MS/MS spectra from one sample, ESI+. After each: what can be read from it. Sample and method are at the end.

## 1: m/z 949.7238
619.5469 5 C43H71O2+
621.5890 20
623.5804 3
645.5975 100 C46H77O+
646.5494 13
647.5710 5 C43H76NaO2+
667.6061 4
669.5615 42 C47H73O2+
670.5475 7
671.5865 8
Interpretation: C61H98NaO6+; most likely C61H98O6 as [M+Na]+. No structure assigned. Likely class: Glycerolipids. This scan alone may not settle the call. Estimated probability 0.87. Eluted at 26.5 min.

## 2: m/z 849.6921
547.5417 10
567.5098 11 C37H68NaO2+
569.5388 100
570.5167 4
571.5286 11 C35H71O5+
573.6342 3
593.5506 9 C38H73O4+
595.5405 32 C39H72NaO2+
599.5802 6
621.5594 65
622.5453 3
623.5690 5
Interpretation: The ion is C53H94NaO6+. Likely class: Glycerolipids. This scan alone may not settle the call. Estimated probability 0.97. Eluted at 26.7 min.

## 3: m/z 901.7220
95.0853 2 C7H11+
109.1011 2 C8H13+
121.1012 1
123.1168 1
263.2372 3 C18H31O+
303.2295 2 C18H32NaO2+
597.4885 2 C39H65O4+
599.5037 28 C39H67O4+
600.5079 10
601.5177 2
619.4705 3
621.4860 39
622.4894 13
623.4995 3 C39H68NaO4+
901.7251 100 C57H98NaO6+ precursor
Interpretation: Tentative composition C57H98NaO6+. Eluted at 26.8 min.

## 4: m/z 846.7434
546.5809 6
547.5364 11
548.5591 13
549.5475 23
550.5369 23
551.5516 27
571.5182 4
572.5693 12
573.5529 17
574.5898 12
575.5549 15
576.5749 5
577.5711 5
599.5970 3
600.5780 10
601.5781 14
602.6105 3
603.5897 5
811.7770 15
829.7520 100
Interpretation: Tentative composition C53H98NO6+. The selected precursor is its M+2 isotope peak. Eluted at 26.8 min.

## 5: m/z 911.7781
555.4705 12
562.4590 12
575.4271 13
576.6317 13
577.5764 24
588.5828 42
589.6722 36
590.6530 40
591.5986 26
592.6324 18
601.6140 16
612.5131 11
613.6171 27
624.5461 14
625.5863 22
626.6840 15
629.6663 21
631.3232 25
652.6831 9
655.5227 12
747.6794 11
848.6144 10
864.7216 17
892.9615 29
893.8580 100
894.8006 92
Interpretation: Tentative composition C57H103N2O6+. This ion alone may not settle the call. Eluted at 26.9 min.

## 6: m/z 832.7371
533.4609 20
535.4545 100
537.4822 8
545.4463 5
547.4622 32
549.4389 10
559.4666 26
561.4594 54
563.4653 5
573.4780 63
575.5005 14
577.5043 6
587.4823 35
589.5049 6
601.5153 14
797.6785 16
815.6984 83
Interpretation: The ion is C52H98NO6+. This scan alone may not settle the call. Eluted at 26.9 min.

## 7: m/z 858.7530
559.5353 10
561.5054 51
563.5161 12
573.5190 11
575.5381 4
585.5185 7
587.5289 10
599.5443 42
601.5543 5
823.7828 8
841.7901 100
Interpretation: Tentative composition C54H100NO6+. This scan alone may not settle the call. Eluted at 27.0 min.

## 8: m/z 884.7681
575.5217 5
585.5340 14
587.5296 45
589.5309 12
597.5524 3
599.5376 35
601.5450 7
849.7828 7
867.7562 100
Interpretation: The ion is C56H102NO6+. This scan alone may not settle the call. Eluted at 27.0 min.

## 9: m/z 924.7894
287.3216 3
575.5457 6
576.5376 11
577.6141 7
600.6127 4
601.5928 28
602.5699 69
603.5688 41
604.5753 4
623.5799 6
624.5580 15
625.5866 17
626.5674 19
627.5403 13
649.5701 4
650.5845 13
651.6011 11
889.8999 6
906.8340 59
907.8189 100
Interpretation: The ion is C59H104NO6+. The selected precursor is its M+2 isotope peak. Eluted at 27.1 min.

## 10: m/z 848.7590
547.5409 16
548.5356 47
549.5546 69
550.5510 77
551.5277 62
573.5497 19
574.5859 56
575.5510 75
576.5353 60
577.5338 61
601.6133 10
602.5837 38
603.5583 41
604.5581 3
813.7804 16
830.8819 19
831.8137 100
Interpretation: Tentative composition C53H100NO6+. The selected precursor is its M+2 isotope peak. Eluted at 27.1 min.

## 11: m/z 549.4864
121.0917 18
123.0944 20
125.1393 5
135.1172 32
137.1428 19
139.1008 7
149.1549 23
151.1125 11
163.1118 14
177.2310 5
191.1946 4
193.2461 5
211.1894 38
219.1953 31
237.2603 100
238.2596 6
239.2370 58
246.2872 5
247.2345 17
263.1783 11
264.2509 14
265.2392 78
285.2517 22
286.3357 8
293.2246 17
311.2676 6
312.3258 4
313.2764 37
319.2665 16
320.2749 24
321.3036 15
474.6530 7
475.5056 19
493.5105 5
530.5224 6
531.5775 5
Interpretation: Tentative composition C35H65O4+. Eluted at 27.2 min.

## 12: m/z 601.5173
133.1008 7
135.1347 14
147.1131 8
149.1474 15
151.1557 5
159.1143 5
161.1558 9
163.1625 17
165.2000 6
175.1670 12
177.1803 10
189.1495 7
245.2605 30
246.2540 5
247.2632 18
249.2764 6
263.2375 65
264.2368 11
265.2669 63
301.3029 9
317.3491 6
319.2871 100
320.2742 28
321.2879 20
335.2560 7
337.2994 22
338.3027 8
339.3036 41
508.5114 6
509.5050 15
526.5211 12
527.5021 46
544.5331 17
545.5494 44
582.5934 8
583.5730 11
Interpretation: Tentative composition C39H69O4+. Eluted at 27.2 min.

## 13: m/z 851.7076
547.5046 4
549.5663 13
552.5428 3
569.5269 48 C39H69O2+
571.5328 100
572.3353 4
573.5259 8 C38H69O3+
575.5776 8 C39H75O2+
595.5287 90 C37H71O5+
597.5493 71
601.6890 6
623.5597 51 C39H75O5+
Interpretation: Tentative composition C55H95O6+. This scan alone may not settle the call. Estimated probability 0.74. Eluted at 27.2 min.

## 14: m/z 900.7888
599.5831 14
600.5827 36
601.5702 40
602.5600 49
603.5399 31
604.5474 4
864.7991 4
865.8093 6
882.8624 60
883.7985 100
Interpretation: Tentative composition C57H104NO6+. The selected precursor is its M+2 isotope peak. Eluted at 27.2 min.

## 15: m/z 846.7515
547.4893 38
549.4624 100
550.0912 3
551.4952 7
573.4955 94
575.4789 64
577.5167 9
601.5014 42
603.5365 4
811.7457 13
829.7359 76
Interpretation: Tentative composition C53H100NO6+. This scan alone may not settle the call. Eluted at 27.2 min.

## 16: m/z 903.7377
571.4398 3
597.4972 18 C41H66NaO+
599.5119 9
601.5236 10
602.5450 3
603.5222 7
604.5048 3
619.4919 8
621.5071 96
622.6036 6
623.5096 100
624.4968 8
625.5206 36 C41H69O4+
646.5317 4
647.4841 31
649.5373 5
885.7956 12
886.7907 5
Interpretation: The ion is C57H100NaO6+. Likely class: Glycerolipids. This scan alone may not settle the call. Estimated probability 0.93. Eluted at 27.4 min.

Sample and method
MS platform: LTQ Velos ETD
Run type: pooled QC
Method: LC-MS/MS lipidomics positive mode
Study: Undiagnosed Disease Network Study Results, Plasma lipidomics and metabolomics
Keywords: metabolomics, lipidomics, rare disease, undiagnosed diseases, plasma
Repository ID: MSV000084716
